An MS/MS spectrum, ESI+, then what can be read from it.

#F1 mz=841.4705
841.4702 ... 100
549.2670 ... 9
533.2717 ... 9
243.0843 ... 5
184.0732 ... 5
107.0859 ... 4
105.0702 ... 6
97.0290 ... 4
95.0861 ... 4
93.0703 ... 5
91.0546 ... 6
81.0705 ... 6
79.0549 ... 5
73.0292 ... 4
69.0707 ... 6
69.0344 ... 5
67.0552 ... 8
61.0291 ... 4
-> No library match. No confident formula. Low-mass fragments fit 107.0859 C8H11+, 105.0702 C8H9+, 97.0290 C5H5O2+, 95.0861 C7H11+, 93.0703 C7H9+, 91.0546 C7H7+. Possible markers: 91.0546 (benzyl or tropylium). Energy setting: 27.5.

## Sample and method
Study organism: Punica granatum
MS platform: Q Exactive
Dataset: Reference metabolome of Punica granatum, several tissues, redundant spectra removed
